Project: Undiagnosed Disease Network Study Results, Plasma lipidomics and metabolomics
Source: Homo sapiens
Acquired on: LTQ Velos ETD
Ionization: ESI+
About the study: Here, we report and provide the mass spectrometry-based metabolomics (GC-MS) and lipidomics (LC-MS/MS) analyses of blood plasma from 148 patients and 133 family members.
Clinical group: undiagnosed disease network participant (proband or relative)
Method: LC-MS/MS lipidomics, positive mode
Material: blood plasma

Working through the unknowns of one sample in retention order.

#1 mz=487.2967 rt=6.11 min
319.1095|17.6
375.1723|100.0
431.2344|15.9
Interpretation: [M+H]+ of C29H43O4P; best candidate, uncertain: CC(C)(C)c1cc2c(c(C(C)(C)C)c1)OP(=O)(O)Oc1c(cc(C(C)(C)C)cc1C(C)(C)C)C2. Confidence 0.54.
Candidates for C29H43O4P [M+H]+, with the chance of each: CC(C)(C)c1cc2c(c(C(C)(C)C)c1)OP(=O)(O)Oc1c(cc(C(C)(C)C)cc1C(C)(C)C)C2 54% | CC(C)(C)c1ccc2c(C(C)(C)C)c1Cc1c(C(C)(C)C)ccc(c1C(C)(C)C)OP(=O)(O)O2 4% | COP1(=O)Oc2c(cc(C(C)(C)C)cc2C(C)(C)C)-c2cc(C(C)(C)C)cc(C(C)(C)C)c2O1 4% | CC(C)(C)c1cc2c(c(C(C)(C)C)c1)Cc1c(cc(C(C)(C)C)cc1C(C)(C)C)OP(=O)(O)O2 4% | something else 34%
Assigned peaks: 319.1095: C17H20O4P+ (loss of C12H24) | 375.1723: C21H28O4P+ (loss of C8H16) | 431.2344: C25H36O4P+ (loss of C4H8)

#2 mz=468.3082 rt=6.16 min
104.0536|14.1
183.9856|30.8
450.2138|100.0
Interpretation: Ion formula C22H47NO7P+; adduct and structure open. A better scan would help confirm this. Much of the strong signal is not assigned to this ion.

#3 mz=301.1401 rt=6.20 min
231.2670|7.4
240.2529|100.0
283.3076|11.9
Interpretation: Ion formula C16H22NaO4+; adduct and structure open. Another ion of the same compound would help confirm this. Much of the strong signal is not assigned to this ion.
